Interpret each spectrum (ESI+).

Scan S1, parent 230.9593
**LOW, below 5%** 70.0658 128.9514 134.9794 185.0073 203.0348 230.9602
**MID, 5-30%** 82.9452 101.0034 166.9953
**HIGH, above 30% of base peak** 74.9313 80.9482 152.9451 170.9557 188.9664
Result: Likely inorganic or metal-containing ion. tR 0.7 min.

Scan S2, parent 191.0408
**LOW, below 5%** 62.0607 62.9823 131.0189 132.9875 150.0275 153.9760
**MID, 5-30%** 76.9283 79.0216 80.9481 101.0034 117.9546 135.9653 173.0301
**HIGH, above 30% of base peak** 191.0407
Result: Mass differences fit H2O to 173.0301, C2H4O2 to 131.0189. tR 0.7 min.

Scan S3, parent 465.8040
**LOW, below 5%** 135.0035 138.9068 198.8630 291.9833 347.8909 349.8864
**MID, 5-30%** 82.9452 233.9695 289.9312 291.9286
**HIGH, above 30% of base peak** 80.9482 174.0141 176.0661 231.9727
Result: Likely inorganic or metal-containing ion. tR 0.7 min.

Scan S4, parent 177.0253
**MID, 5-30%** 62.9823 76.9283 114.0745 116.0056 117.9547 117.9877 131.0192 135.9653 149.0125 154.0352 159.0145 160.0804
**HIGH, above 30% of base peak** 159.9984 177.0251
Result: Mass differences fit NH3 to 159.9984, H2O to 159.0145, CH2O2 to 131.0192. tR 0.7 min.

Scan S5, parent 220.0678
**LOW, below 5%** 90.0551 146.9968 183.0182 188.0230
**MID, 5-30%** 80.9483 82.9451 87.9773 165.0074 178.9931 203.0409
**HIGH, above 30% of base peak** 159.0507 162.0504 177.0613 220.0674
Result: Mass differences fit NH3 to 203.0409, HNCO to 177.0613. tR 0.7 min.

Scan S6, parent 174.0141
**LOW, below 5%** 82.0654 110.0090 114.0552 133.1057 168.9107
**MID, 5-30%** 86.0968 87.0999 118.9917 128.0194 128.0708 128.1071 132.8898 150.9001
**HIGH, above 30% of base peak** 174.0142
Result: No annotation. tR 0.7 min.

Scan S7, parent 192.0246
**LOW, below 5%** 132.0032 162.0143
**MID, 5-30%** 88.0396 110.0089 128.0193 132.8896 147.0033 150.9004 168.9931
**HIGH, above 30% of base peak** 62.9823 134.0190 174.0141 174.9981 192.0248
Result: Mass differences fit NH3 to 174.9981, H2O to 174.0141, CH3NO to 147.0033, C5H7NO3 to 62.9823. tR 0.7 min.

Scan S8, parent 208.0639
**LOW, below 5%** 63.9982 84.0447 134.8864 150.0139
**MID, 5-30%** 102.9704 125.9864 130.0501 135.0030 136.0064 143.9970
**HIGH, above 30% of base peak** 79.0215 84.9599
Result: Mass differences fit C5H7NO3 to 79.0215. Fragments with one fitting formula: 130.0501 C5H8NO3+. tR 0.7 min.

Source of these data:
Mass spectrometer: Q Exactive
Study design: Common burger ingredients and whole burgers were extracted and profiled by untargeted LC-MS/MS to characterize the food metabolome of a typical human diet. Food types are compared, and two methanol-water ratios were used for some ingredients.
Extract: methanol-water 1:1
Material: Pickles
Method: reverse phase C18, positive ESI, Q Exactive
Title: Burger ingredients common human diet
Accession: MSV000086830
